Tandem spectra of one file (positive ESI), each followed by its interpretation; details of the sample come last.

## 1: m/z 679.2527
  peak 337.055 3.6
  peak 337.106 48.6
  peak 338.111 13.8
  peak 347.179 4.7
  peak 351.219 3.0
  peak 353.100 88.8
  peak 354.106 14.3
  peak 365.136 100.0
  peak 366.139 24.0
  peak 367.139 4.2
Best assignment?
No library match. Tentative formulas, best first: C40H39O10+, score 0.18. It comes off at 313 s.

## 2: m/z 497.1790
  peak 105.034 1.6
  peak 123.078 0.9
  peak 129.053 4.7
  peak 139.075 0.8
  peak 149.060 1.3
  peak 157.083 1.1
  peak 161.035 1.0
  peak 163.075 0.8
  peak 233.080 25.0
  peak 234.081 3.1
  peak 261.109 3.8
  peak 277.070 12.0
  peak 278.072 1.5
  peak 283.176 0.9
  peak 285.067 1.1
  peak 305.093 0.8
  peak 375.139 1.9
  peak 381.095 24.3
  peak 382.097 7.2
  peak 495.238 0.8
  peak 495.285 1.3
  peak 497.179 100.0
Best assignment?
Ion C25H30NaO9+, likely [M+Na]+ of C25H30O9; structure open. Class: Benzene and substituted derivatives. (p = 0.90). It comes off at 341 s.
Fragment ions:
- 105.034 = C7H5O+
- 149.060 = C9H9O2+
- 157.083 = C6H14NaO3+
- 381.095 = C19H18NaO7+ (loss of C6H12O2)
- 497.179 = precursor

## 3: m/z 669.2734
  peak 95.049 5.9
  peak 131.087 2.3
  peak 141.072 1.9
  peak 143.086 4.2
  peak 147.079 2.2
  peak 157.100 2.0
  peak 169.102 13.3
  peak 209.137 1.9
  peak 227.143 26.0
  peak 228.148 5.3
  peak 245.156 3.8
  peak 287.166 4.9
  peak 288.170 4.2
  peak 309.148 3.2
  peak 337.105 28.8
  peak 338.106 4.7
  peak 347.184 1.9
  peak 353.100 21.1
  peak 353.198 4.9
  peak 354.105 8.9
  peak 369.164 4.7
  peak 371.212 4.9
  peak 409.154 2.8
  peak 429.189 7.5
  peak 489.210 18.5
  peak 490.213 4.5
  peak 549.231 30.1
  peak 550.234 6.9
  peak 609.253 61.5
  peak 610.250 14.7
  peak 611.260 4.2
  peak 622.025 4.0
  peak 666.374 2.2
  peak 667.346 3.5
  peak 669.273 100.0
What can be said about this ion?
Ion formula probably C30H46NaO15+. (p = 0.69). It comes off at 320 s.
Fragment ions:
- 95.049 = C6H7O+
- 143.086 = C11H11+
- 169.102 = C13H13+
- 227.143 = C16H19O+
- 245.156 = C16H21O2+
- 287.166 = C18H23O3+
- 353.198 = C19H29O6+
- 369.164 = C20H26NaO5+
- 409.154 = C13H29O14+
- 429.189 = C22H30NaO7+
- 489.210 = C24H34NaO9+ (loss of C6H12O6)
- 669.273 = precursor

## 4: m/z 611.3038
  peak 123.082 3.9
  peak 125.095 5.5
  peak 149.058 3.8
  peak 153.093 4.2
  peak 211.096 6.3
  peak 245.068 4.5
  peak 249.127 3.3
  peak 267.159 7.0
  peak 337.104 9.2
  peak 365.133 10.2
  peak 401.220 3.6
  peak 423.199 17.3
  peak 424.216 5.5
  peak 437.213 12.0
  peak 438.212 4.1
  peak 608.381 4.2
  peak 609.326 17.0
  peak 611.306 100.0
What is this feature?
Ion formula probably C29H48NaO12+. It comes off at 341 s.
Fragment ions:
- 123.082 = C8H11O+
- 245.068 = C10H13O7+
- 401.220 = C20H33O8+
- 611.306 = precursor

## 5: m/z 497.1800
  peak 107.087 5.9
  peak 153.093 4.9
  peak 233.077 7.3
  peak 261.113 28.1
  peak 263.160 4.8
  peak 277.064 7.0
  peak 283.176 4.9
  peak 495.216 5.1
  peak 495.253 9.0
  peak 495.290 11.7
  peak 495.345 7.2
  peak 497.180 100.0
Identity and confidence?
The ion is C25H30NaO9+. A better scan would help confirm this. It comes off at 334 s.

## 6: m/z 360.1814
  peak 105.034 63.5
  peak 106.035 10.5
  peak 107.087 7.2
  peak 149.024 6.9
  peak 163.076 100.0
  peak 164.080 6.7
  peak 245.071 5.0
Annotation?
Tentatively Di(propylene glycol) dibenzoate, CC(COCC(C)OC(=O)c1ccccc1)OC(=O)c1ccccc1 (C20H22O5, [M+NH4]+). Class: Benzene and substituted derivatives. (p = 0.63). It comes off at 312 s.
Candidates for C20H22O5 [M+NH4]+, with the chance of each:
- Di(propylene glycol) dibenzoate, CC(COCC(C)OC(=O)c1ccccc1)OC(=O)c1ccccc1 (63%)
- 2-(2-benzoyloxypropoxy)propyl benzoate, CC(COC(=O)c1ccccc1)OCC(C)OC(=O)c1ccccc1 (14%)
- 2-(1-benzoyloxypropan-2-yloxy)propyl benzoate, CC(COC(=O)c1ccccc1)OC(C)COC(=O)c1ccccc1 (6%)
- 3-(3-benzoyloxypropoxy)propyl benzoate, O=C(OCCCOCCCOC(=O)c1ccccc1)c1ccccc1 (4%)
- something else (13%)
Fragment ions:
- 105.034 = C7H5O+
- 107.087 = C8H11+
- 149.024 = C8H5O3+
- 163.076 = C10H11O2+ (loss of C10H15NO3)

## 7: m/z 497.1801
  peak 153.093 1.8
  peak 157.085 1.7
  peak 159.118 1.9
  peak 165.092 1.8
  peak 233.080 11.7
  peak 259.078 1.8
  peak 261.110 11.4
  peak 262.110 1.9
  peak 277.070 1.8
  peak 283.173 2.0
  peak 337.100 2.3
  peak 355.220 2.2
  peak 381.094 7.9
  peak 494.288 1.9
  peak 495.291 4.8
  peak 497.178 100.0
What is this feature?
Ion formula probably C25H30NaO9+. (p = 0.62). It comes off at 336 s.
Fragment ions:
- 159.118 = C12H15+
- 165.092 = C10H13O2+
- 381.094 = C19H18NaO7+ (loss of C6H12O2)
- 497.178 = precursor

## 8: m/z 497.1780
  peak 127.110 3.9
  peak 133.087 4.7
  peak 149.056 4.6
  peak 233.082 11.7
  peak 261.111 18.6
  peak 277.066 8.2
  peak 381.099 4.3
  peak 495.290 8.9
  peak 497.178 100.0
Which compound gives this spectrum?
Ion formula probably C25H30NaO9+. (p = 0.62). It comes off at 335 s.
Fragment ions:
- 127.110 = C8H15O+
- 133.087 = C6H13O3+
- 149.056 = C7H10NaO2+
- 233.082 = C13H13O4+
- 277.066 = C12H14NaO6+
- 381.099 = C19H18NaO7+ (loss of C6H12O2)
- 497.178 = precursor

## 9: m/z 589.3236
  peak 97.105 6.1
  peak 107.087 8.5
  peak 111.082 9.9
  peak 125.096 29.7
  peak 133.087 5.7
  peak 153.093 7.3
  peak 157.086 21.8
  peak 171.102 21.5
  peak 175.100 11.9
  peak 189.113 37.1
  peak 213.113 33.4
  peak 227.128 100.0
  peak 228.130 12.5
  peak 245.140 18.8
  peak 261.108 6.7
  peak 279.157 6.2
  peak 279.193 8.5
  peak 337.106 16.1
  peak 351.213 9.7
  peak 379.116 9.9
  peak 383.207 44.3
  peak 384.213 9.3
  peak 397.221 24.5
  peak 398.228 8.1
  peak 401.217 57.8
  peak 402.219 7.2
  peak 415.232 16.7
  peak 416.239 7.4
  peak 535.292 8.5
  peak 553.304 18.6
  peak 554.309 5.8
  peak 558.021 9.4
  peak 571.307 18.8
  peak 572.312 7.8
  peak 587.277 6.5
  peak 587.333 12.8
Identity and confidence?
Ion formula probably C29H49O12+. It comes off at 340 s.
Fragment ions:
- 107.087 = C8H11+
- 111.082 = C7H11O+
- 125.096 = C8H13O+
- 133.087 = C6H13O3+
- 157.086 = C8H13O3+
- 171.102 = C9H15O3+
- 189.113 = C9H17O4+
- 213.113 = C11H17O4+
- 227.128 = C12H19O4+
- 245.140 = C12H21O5+
- 279.157 = C16H23O4+
- 279.193 = C17H27O3+
- 351.213 = C20H31O5+
- 383.207 = C20H31O7+
- 397.221 = C21H33O7+ (loss of C8H16O5)
- 401.217 = C20H33O8+ (loss of C9H16O4)
- 415.232 = C21H35O8+ (loss of C8H14O4)
- 535.292 = C29H43O9+ (loss of 3 H2O)
- 553.304 = C29H45O10+ (loss of 2 H2O)
- 571.307 = C29H47O11+ (loss of H2O)

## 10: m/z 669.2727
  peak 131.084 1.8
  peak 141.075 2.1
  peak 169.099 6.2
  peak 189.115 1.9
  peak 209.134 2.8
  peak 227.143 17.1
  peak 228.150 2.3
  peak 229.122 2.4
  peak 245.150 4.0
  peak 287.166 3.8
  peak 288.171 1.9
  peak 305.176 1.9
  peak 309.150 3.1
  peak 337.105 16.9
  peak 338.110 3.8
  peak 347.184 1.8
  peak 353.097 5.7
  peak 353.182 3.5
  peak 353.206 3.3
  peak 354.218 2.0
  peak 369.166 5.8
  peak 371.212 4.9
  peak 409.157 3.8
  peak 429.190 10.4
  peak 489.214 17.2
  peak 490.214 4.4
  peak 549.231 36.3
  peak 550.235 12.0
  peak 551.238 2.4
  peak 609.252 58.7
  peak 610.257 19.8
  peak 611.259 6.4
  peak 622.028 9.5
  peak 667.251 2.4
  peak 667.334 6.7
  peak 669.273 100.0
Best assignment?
Ion formula probably C30H46NaO15+. (p = 0.69). It comes off at 322 s.
Fragment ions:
- 209.134 = C16H17+
- 245.150 = C14H22NaO2+
- 287.166 = C18H23O3+
- 353.182 = C15H29O9+
- 353.206 = C21H30NaO3+
- 369.166 = C20H26NaO5+
- 409.157 = C13H29O14+
- 429.190 = C22H30NaO7+
- 609.252 = C28H42NaO13+ (loss of C2H4O2)
- 669.273 = precursor

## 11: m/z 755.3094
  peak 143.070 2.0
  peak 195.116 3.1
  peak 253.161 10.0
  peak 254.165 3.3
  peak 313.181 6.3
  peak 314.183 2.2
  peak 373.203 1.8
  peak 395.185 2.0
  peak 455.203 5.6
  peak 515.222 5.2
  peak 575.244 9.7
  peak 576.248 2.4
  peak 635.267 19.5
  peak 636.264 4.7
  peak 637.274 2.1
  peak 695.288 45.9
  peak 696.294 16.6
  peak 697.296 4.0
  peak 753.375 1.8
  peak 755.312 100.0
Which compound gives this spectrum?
Ion formula probably C34H52NaO17+. (p = 0.67). It comes off at 328 s.
Fragment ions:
- 143.070 = C7H11O3+
- 253.161 = C18H21O+
- 455.203 = C24H32NaO7+
- 515.222 = C26H36NaO9+
- 575.244 = C28H40NaO11+ (loss of C6H12O6)
- 695.288 = C32H48NaO15+ (loss of C2H4O2)
- 755.312 = precursor

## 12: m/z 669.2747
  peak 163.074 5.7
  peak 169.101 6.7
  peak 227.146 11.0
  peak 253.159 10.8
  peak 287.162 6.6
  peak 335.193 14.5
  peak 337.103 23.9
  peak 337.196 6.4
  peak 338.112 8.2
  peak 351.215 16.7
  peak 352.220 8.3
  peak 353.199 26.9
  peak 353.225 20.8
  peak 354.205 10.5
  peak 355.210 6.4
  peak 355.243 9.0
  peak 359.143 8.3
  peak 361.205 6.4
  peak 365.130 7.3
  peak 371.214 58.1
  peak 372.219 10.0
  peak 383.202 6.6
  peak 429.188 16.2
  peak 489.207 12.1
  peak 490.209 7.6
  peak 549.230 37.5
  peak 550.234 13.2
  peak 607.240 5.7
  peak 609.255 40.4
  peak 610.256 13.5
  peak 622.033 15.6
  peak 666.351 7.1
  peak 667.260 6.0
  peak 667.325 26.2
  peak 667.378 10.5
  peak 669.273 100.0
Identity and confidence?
Ion C30H46NaO15+, likely [M+Na]+ of C30H46O15; structure open. (p = 0.73). It comes off at 332 s.
Fragment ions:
- 169.101 = C13H13+
- 353.199 = C19H29O6+
- 361.205 = C21H29O5+
- 429.188 = C22H30NaO7+
- 489.207 = C24H34NaO9+ (loss of C6H12O6)
- 669.273 = precursor

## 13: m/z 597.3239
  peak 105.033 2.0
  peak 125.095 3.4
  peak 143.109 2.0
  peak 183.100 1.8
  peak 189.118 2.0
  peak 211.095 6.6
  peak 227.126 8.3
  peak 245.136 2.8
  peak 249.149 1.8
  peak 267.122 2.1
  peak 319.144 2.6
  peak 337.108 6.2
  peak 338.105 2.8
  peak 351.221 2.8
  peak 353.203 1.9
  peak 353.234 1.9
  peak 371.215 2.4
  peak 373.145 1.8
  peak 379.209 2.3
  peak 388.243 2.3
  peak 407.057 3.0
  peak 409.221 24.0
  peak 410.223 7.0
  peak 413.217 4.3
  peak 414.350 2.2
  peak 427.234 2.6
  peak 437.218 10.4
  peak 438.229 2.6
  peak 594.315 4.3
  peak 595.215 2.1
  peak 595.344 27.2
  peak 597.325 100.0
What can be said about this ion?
The ion is C29H50NaO11+. Class: Glycerolipids. A better scan would help confirm this. (p = 0.96). It comes off at 345 s.
Fragment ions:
- 105.033 = C7H5O+
- 249.149 = C15H21O3+
- 337.108 = C11H22NaO10+
- 371.215 = C21H32NaO4+
- 437.218 = C21H34NaO8+ (loss of C8H16O3)
- 597.325 = precursor

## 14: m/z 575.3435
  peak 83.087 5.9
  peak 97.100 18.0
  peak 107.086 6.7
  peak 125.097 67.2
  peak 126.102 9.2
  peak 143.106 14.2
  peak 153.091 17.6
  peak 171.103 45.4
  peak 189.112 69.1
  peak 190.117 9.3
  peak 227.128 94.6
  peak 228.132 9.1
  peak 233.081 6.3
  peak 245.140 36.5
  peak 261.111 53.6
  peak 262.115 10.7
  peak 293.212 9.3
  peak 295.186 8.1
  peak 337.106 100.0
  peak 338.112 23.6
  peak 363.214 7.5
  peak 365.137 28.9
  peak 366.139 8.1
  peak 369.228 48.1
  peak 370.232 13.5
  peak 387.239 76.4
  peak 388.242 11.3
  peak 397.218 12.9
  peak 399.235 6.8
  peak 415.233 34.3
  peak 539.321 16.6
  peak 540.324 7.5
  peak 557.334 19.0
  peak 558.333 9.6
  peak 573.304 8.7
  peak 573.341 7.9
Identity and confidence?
The ion is C29H51O11+. Class: Glycerolipids. (p = 0.98). It comes off at 344 s.
Fragment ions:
- 83.087 = C6H11+
- 97.100 = C7H13+
- 107.086 = C8H11+
- 125.097 = C8H13O+
- 143.106 = C8H15O2+
- 153.091 = C9H13O2+
- 171.103 = C9H15O3+
- 189.112 = C9H17O4+
- 227.128 = C12H19O4+
- 233.081 = C13H13O4+
- 245.140 = C12H21O5+
- 261.111 = C15H17O4+
- 293.212 = C18H29O3+
- 369.228 = C20H33O6+
- 387.239 = C20H35O7+ (loss of C9H16O4)
- 397.218 = C21H33O7+ (loss of C8H18O4)
- 399.235 = C21H35O7+ (loss of C8H16O4)
- 415.233 = C21H35O8+ (loss of C8H16O3)
- 539.321 = C29H47O9+ (loss of 2 H2O)
- 557.334 = C29H49O10+ (loss of H2O)

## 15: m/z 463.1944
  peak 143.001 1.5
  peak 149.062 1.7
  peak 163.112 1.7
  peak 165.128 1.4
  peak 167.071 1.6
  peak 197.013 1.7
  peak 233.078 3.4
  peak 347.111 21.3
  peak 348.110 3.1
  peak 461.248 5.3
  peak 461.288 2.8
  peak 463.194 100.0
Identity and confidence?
Ion C22H32NaO9+, likely [M+Na]+ of C22H32O9; structure open. (p = 0.86). It comes off at 320 s.
Fragment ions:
- 163.112 = C11H15O+
- 165.128 = C11H17O+
- 167.071 = C9H11O3+
- 347.111 = C16H20NaO7+ (loss of C6H12O2)
- 463.194 = precursor

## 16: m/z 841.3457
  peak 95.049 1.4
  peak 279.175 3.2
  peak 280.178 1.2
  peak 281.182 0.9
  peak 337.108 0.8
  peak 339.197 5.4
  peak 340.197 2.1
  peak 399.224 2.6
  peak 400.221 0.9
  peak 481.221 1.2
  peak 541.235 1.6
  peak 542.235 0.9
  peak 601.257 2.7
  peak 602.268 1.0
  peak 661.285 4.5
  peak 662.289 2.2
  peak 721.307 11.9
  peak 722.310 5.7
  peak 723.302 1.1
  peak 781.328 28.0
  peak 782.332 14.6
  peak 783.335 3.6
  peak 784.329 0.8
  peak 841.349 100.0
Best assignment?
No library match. No formula scored well. Mass differences fit C2H4O2 to 781.328, C6H12O6 to 661.285. It comes off at 342 s.

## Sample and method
Organism: Homo sapiens
MS platform: maXis
Preparation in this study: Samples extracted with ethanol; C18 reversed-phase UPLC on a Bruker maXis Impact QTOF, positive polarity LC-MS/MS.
Clinical group: healthy late preterm infant
Method: C18 RP-UPLC maXis Impact positive mode
Material: skin swab
Accession: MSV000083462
